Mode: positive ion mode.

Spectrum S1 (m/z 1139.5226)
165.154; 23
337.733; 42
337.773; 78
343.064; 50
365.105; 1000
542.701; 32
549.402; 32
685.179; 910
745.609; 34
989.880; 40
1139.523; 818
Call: Ion formula probably C54H84NaO24+. Observed at 6.8 min.

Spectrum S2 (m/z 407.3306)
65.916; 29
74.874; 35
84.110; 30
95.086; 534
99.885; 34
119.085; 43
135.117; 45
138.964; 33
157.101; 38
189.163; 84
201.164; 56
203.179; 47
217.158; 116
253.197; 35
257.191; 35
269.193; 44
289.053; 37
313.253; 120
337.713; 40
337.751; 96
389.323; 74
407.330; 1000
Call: Ion formula probably C29H43O+. Possibly formed in the source. Observed at 6.7 min.

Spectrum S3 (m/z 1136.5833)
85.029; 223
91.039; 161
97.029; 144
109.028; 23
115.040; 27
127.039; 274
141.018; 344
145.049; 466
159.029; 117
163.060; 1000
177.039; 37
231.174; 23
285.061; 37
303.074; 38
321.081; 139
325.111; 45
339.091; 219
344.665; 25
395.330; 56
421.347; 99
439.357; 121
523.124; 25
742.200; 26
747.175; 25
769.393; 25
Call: [M+NH4]+ of C54H86O24; a weak lead is Calendulaglycoside A, CC1(C)CCC2(C(=O)OC3OC(CO)C(O)C(O)C3O)CCC3(C)C(=CCC4C5(C)CCC(OC6OC(C(=O)O)C(O)C(OC7OC(CO)C(O)C(O)C7O)C6OC6OC(CO)C(O)C(O)C6O)C(C)(C)C5CCC43C)C2C1 or something close to it. Class: Prenol lipids. Observed at 6.8 min.
Candidates for C54H86O24 [M+NH4]+, with the chance of each: Calendulaglycoside A, CC1(C)CCC2(C(=O)OC3OC(CO)C(O)C(O)C3O)CCC3(C)C(=CCC4C5(C)CCC(OC6OC(C(=O)O)C(O)C(OC7OC(CO)C(O)C(O)C7O)C6OC6OC(CO)C(O)C(O)C6O)C(C)(C)C5CCC43C)C2C1 (10%); CC1(C)CCC2(C(=O)OC3OC(CO)C(O)C(O)C3O)CCC3(C)C(=CCC4C5(C)CCC(OC6OC(C(=O)O)C(OC7OC(CO)C(O)C(O)C7O)C(OC7OC(CO)C(O)C(O)C7O)C6O)C(C)(C)C5CCC43C)C2C1 (10%); CC1(C)CCC2(CO)C(=O)CC3(C)C(=CCC4C5(C)CCC(OC6OC(C(=O)O)C(O)C(OC7OC(CO)C(O)C(O)C7OC7OC(CO)C(O)C(O)C7O)C6OC6OC(CO)C(O)C(O)C6O)C(C)(C)C5CCC43C)C2C1 (10%); Sandrosaponin IX, CC1(C)CCC2(C(=O)OC3OC(CO)C(O)C(O)C3O)CCC3(C)C(=CCC4C5(C)CCC(OC6OC(C(=O)O)C(O)C(O)C6OC6OC(CO)C(O)C(O)C6OC6OC(CO)C(O)C(O)C6O)C(C)(C)C5CCC43C)C2C1 (10%); none of these (60%)

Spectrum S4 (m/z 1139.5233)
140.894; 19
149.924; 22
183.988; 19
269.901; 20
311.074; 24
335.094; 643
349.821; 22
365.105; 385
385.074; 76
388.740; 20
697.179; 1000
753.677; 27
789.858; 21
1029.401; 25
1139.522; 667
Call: C54H84NaO24+; most likely C54H84O24 as [M+Na]+. No structure assigned. Observed at 6.5 min.
Candidates for C54H84O24 [M+Na]+, with the chance of each: CC(=O)OC1C(CO)OC(OC2C(OC3CCC4(C)C(CCC5(C)C4CC=C4C6CC(C)(C)CCC6(O)C(=O)CC45C)C3(C)C)OC(C(=O)O)C(O)C2OC2OC(CO)C(O)C(O)C2OC2OCC(O)C(O)C2O)C(O)C1O (10%); none of these (90%)

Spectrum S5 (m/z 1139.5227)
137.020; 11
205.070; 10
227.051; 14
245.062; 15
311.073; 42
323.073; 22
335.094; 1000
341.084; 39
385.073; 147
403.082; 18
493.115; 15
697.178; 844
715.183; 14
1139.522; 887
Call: [M+Na]+ of C54H84O24; a weak lead is CC(=O)OC1C(CO)OC(OC2C(OC3CCC4(C)C(CCC5(C)C4CC=C4C6CC(C)(C)CCC6(O)C(=O)CC45C)C3(C)C)OC(C(=O)O)C(O)C2OC2OC(CO)C(O)C(O)C2OC2OCC(O)C(O)C2O)C(O)C1O or something close to it. Observed at 6.7 min.
Candidates for C54H84O24 [M+Na]+, with the chance of each: CC(=O)OC1C(CO)OC(OC2C(OC3CCC4(C)C(CCC5(C)C4CC=C4C6CC(C)(C)CCC6(O)C(=O)CC45C)C3(C)C)OC(C(=O)O)C(O)C2OC2OC(CO)C(O)C(O)C2OC2OCC(O)C(O)C2O)C(O)C1O (10%); none of these (90%)

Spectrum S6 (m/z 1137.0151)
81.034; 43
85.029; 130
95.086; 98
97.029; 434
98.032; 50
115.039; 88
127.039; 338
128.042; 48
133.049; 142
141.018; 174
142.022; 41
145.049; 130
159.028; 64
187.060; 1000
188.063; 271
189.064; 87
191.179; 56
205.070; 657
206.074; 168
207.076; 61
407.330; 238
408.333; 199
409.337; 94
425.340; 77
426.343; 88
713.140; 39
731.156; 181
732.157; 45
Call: Small ions: 127.039 C6H7O3+, 115.039 C5H7O3+, 97.029 C5H5O2+, 95.086 C7H11+, 85.029 C4H5O2+. Observed at 6.6 min.

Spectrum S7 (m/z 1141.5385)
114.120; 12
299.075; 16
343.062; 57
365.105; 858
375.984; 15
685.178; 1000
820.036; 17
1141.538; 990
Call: [M+Na]+ of C54H86O24; a weak lead is CC1(C)CCC2(CO)C(=O)CC3(C)C(=CCC4C5(C)CCC(OC6OC(C(=O)O)C(O)C(OC7OC(CO)C(O)C(O)C7OC7OC(CO)C(O)C(O)C7O)C6OC6OC(CO)C(O)C(O)C6O)C(C)(C)C5CCC43C)C2C1 or something close to it. Class: Organooxygen compounds. Observed at 6.8 min.

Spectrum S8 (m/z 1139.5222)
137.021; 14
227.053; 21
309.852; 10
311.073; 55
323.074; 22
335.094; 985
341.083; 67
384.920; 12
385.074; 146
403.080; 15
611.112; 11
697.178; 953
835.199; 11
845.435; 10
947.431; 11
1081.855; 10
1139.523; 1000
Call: [M+Na]+ of C54H84O24; a weak lead is CC(=O)OC1C(CO)OC(OC2C(OC3CCC4(C)C(CCC5(C)C4CC=C4C6CC(C)(C)CCC6(O)C(=O)CC45C)C3(C)C)OC(C(=O)O)C(O)C2OC2OC(CO)C(O)C(O)C2OC2OCC(O)C(O)C2O)C(O)C1O or something close to it. Observed at 6.7 min.
Candidates for C54H84O24 [M+Na]+, with the chance of each: CC(=O)OC1C(CO)OC(OC2C(OC3CCC4(C)C(CCC5(C)C4CC=C4C6CC(C)(C)CCC6(O)C(=O)CC45C)C3(C)C)OC(C(=O)O)C(O)C2OC2OC(CO)C(O)C(O)C2OC2OCC(O)C(O)C2O)C(O)C1O (10%); none of these (90%)

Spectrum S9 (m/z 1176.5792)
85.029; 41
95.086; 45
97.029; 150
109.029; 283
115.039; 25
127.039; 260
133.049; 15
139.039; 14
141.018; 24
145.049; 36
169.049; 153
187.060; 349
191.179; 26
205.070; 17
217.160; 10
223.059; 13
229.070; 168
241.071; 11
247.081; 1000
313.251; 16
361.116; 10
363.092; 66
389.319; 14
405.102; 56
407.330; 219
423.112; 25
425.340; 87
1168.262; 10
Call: Small ions: 127.039 C6H7O3+, 109.029 C6H5O2+, 97.029 C5H5O2+. Observed at 6.9 min.

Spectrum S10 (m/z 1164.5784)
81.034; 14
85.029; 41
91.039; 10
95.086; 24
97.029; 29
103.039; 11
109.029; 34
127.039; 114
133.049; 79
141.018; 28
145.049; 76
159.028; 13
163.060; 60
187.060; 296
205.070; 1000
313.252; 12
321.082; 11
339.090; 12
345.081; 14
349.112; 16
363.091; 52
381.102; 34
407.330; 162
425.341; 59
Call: [M+NH4]+ of C55H86O25; a weak lead is Camellioside B, CC(=O)OC1C(CO)OC(OC2C(OC3CCC4(C)C(CCC5(C)C4CC=C4C6CC(C)(C)CCC6(O)C(=O)CC45C)C3(C)C)OC(C(=O)O)C(O)C2OC2OC(CO)C(O)C(O)C2OC2OC(CO)C(O)C(O)C2O)C(O)C1O or something close to it. Observed at 6.5 min.
Candidates for C55H86O25 [M+NH4]+, with the chance of each: Camellioside B, CC(=O)OC1C(CO)OC(OC2C(OC3CCC4(C)C(CCC5(C)C4CC=C4C6CC(C)(C)CCC6(O)C(=O)CC45C)C3(C)C)OC(C(=O)O)C(O)C2OC2OC(CO)C(O)C(O)C2OC2OC(CO)C(O)C(O)C2O)C(O)C1O (15%); CC(=O)OCC1OC(OC2C(OC3CCC4(C)C(CCC5(C)C4CC=C4C6CC(C)(C)CCC6(O)C(=O)CC45C)C3(C)C)OC(C(=O)O)C(O)C2OC2OC(CO)C(O)C(O)C2OC2OC(CO)C(O)C(O)C2O)C(O)C(O)C1O (in silico) (5%); none of these (80%)

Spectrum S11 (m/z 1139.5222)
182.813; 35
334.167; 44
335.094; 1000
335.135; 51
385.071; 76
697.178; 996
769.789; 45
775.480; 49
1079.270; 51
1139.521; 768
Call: [M+Na]+ of C54H84O24; a weak lead is CC(=O)OC1C(CO)OC(OC2C(OC3CCC4(C)C(CCC5(C)C4CC=C4C6CC(C)(C)CCC6(O)C(=O)CC45C)C3(C)C)OC(C(=O)O)C(O)C2OC2OC(CO)C(O)C(O)C2OC2OCC(O)C(O)C2O)C(O)C1O or something close to it. Observed at 6.6 min.
Candidates for C54H84O24 [M+Na]+, with the chance of each: CC(=O)OC1C(CO)OC(OC2C(OC3CCC4(C)C(CCC5(C)C4CC=C4C6CC(C)(C)CCC6(O)C(=O)CC45C)C3(C)C)OC(C(=O)O)C(O)C2OC2OC(CO)C(O)C(O)C2OC2OCC(O)C(O)C2O)C(O)C1O (10%); none of these (90%)

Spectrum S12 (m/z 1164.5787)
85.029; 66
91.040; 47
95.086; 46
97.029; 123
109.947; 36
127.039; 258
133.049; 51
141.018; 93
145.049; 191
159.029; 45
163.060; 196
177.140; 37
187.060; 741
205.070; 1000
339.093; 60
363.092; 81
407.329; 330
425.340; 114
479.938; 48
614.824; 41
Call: [M+NH4]+ of C55H86O25; a weak lead is Camellioside B, CC(=O)OC1C(CO)OC(OC2C(OC3CCC4(C)C(CCC5(C)C4CC=C4C6CC(C)(C)CCC6(O)C(=O)CC45C)C3(C)C)OC(C(=O)O)C(O)C2OC2OC(CO)C(O)C(O)C2OC2OC(CO)C(O)C(O)C2O)C(O)C1O or something close to it. Observed at 6.5 min.
Candidates for C55H86O25 [M+NH4]+, with the chance of each: Camellioside B, CC(=O)OC1C(CO)OC(OC2C(OC3CCC4(C)C(CCC5(C)C4CC=C4C6CC(C)(C)CCC6(O)C(=O)CC45C)C3(C)C)OC(C(=O)O)C(O)C2OC2OC(CO)C(O)C(O)C2OC2OC(CO)C(O)C(O)C2O)C(O)C1O (15%); CC(=O)OCC1OC(OC2C(OC3CCC4(C)C(CCC5(C)C4CC=C4C6CC(C)(C)CCC6(O)C(=O)CC45C)C3(C)C)OC(C(=O)O)C(O)C2OC2OC(CO)C(O)C(O)C2OC2OC(CO)C(O)C(O)C2O)C(O)C(O)C1O (in silico) (5%); none of these (80%)

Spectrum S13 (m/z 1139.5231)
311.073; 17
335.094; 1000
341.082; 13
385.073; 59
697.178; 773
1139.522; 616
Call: [M+Na]+ of C54H84O24; a weak lead is CC(=O)OC1C(CO)OC(OC2C(OC3CCC4(C)C(CCC5(C)C4CC=C4C6CC(C)(C)CCC6(O)C(=O)CC45C)C3(C)C)OC(C(=O)O)C(O)C2OC2OC(CO)C(O)C(O)C2OC2OCC(O)C(O)C2O)C(O)C1O or something close to it. Observed at 6.6 min.
Candidates for C54H84O24 [M+Na]+, with the chance of each: CC(=O)OC1C(CO)OC(OC2C(OC3CCC4(C)C(CCC5(C)C4CC=C4C6CC(C)(C)CCC6(O)C(=O)CC45C)C3(C)C)OC(C(=O)O)C(O)C2OC2OC(CO)C(O)C(O)C2OC2OCC(O)C(O)C2O)C(O)C1O (10%); none of these (90%)

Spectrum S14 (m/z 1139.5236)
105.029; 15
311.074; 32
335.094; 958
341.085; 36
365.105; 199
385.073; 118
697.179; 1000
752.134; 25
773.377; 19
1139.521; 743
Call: [M+Na]+ of C54H84O24; a weak lead is CC(=O)OC1C(CO)OC(OC2C(OC3CCC4(C)C(CCC5(C)C4CC=C4C6CC(C)(C)CCC6(O)C(=O)CC45C)C3(C)C)OC(C(=O)O)C(O)C2OC2OC(CO)C(O)C(O)C2OC2OCC(O)C(O)C2O)C(O)C1O or something close to it. Observed at 6.6 min.
Candidates for C54H84O24 [M+Na]+, with the chance of each: CC(=O)OC1C(CO)OC(OC2C(OC3CCC4(C)C(CCC5(C)C4CC=C4C6CC(C)(C)CCC6(O)C(=O)CC45C)C3(C)C)OC(C(=O)O)C(O)C2OC2OC(CO)C(O)C(O)C2OC2OCC(O)C(O)C2O)C(O)C1O (10%); none of these (90%)

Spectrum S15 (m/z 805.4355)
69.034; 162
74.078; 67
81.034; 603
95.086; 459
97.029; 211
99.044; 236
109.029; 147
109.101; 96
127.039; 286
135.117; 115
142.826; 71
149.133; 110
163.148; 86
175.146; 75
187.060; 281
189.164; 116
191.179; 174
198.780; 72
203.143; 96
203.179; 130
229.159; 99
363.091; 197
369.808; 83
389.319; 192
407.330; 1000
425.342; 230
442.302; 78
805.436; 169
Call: Small ions: 127.039 C6H7O3+, 99.044 C5H7O2+, 97.029 C5H5O2+, 95.086 C7H11+, 81.034 C5H5O+. Observed at 6.6 min.

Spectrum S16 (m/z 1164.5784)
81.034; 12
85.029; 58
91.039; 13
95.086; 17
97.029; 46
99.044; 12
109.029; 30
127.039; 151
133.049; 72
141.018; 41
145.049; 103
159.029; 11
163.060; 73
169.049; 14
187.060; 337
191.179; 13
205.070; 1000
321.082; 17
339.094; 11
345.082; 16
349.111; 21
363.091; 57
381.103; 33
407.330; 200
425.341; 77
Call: [M+NH4]+ of C55H86O25; a weak lead is Camellioside B, CC(=O)OC1C(CO)OC(OC2C(OC3CCC4(C)C(CCC5(C)C4CC=C4C6CC(C)(C)CCC6(O)C(=O)CC45C)C3(C)C)OC(C(=O)O)C(O)C2OC2OC(CO)C(O)C(O)C2OC2OC(CO)C(O)C(O)C2O)C(O)C1O or something close to it. Observed at 6.5 min.
Candidates for C55H86O25 [M+NH4]+, with the chance of each: Camellioside B, CC(=O)OC1C(CO)OC(OC2C(OC3CCC4(C)C(CCC5(C)C4CC=C4C6CC(C)(C)CCC6(O)C(=O)CC45C)C3(C)C)OC(C(=O)O)C(O)C2OC2OC(CO)C(O)C(O)C2OC2OC(CO)C(O)C(O)C2O)C(O)C1O (15%); CC(=O)OCC1OC(OC2C(OC3CCC4(C)C(CCC5(C)C4CC=C4C6CC(C)(C)CCC6(O)C(=O)CC45C)C3(C)C)OC(C(=O)O)C(O)C2OC2OC(CO)C(O)C(O)C2OC2OC(CO)C(O)C(O)C2O)C(O)C(O)C1O (in silico) (5%); none of these (80%)

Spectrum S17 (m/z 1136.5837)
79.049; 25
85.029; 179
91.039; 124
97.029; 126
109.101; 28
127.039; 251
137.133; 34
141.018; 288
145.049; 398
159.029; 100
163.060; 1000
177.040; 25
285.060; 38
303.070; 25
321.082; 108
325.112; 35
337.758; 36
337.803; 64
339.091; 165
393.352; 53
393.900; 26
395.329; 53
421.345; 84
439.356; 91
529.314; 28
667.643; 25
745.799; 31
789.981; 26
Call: [M+NH4]+ of C54H86O24; a weak lead is Calendulaglycoside A, CC1(C)CCC2(C(=O)OC3OC(CO)C(O)C(O)C3O)CCC3(C)C(=CCC4C5(C)CCC(OC6OC(C(=O)O)C(O)C(OC7OC(CO)C(O)C(O)C7O)C6OC6OC(CO)C(O)C(O)C6O)C(C)(C)C5CCC43C)C2C1 or something close to it. Class: Prenol lipids. Observed at 6.8 min.
Candidates for C54H86O24 [M+NH4]+, with the chance of each: Calendulaglycoside A, CC1(C)CCC2(C(=O)OC3OC(CO)C(O)C(O)C3O)CCC3(C)C(=CCC4C5(C)CCC(OC6OC(C(=O)O)C(O)C(OC7OC(CO)C(O)C(O)C7O)C6OC6OC(CO)C(O)C(O)C6O)C(C)(C)C5CCC43C)C2C1 (10%); CC1(C)CCC2(C(=O)OC3OC(CO)C(O)C(O)C3O)CCC3(C)C(=CCC4C5(C)CCC(OC6OC(C(=O)O)C(OC7OC(CO)C(O)C(O)C7O)C(OC7OC(CO)C(O)C(O)C7O)C6O)C(C)(C)C5CCC43C)C2C1 (10%); CC1(C)CCC2(CO)C(=O)CC3(C)C(=CCC4C5(C)CCC(OC6OC(C(=O)O)C(O)C(OC7OC(CO)C(O)C(O)C7OC7OC(CO)C(O)C(O)C7O)C6OC6OC(CO)C(O)C(O)C6O)C(C)(C)C5CCC43C)C2C1 (10%); Sandrosaponin IX, CC1(C)CCC2(C(=O)OC3OC(CO)C(O)C(O)C3O)CCC3(C)C(=CCC4C5(C)CCC(OC6OC(C(=O)O)C(O)C(O)C6OC6OC(CO)C(O)C(O)C6OC6OC(CO)C(O)C(O)C6O)C(C)(C)C5CCC43C)C2C1 (10%); none of these (60%)

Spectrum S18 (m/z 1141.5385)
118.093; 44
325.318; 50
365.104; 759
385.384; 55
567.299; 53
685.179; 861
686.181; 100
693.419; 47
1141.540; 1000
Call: Ion formula probably C54H86NaO24+. Observed at 6.8 min.
Candidates for C54H86O24 [M+Na]+, with the chance of each: Camellioside F, CC1(C)CCC2(C=O)C(O)CC3(C)C(=CCC4C5(C)CCC(OC6OC(C(=O)O)C(O)C(OC7OC(CO)C(O)C(O)C7OC7OC(CO)C(O)C(O)C7O)C6OC6OC(CO)C(O)C(O)C6O)C(C)(C)C5CCC43C)C2C1 (17%); CC1(C)CCC2(C(=O)OC3OC(COC4OC(CO)C(O)C(O)C4O)C(O)C(O)C3O)CCC3(C)C(=CCC4C5(C)CCC(OC6OC(C(=O)O)C(O)C(O)C6OC6OC(CO)C(O)C(O)C6O)C(C)(C)C5CCC43C)C2C1 (4%); CC1OC(OC2C(CO)OC(OCC3OC(OC(=O)C45CCC(C)(C)CC4C4=CCC6C7(C)CCC(OC8OC(C(=O)O)C(O)C(O)C8O)C(C)(CO)C7CCC6(C)C4(C)CC5)C(O)C(O)C3O)C(O)C2O)C(O)C(O)C1O (3%); none of these (76%)

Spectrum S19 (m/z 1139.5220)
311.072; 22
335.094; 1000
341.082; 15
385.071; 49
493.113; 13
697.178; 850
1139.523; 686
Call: [M+Na]+ of C54H84O24; a weak lead is CC(=O)OC1C(CO)OC(OC2C(OC3CCC4(C)C(CCC5(C)C4CC=C4C6CC(C)(C)CCC6(O)C(=O)CC45C)C3(C)C)OC(C(=O)O)C(O)C2OC2OC(CO)C(O)C(O)C2OC2OCC(O)C(O)C2O)C(O)C1O or something close to it. Observed at 6.6 min.
Candidates for C54H84O24 [M+Na]+, with the chance of each: CC(=O)OC1C(CO)OC(OC2C(OC3CCC4(C)C(CCC5(C)C4CC=C4C6CC(C)(C)CCC6(O)C(=O)CC45C)C3(C)C)OC(C(=O)O)C(O)C2OC2OC(CO)C(O)C(O)C2OC2OCC(O)C(O)C2O)C(O)C1O (10%); none of these (90%)

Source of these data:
Organism or sample type: Camellia japonica
Acquired on: Orbitrap Fusion
Setting: botanical garden, adult live plants
Material: flower
Study: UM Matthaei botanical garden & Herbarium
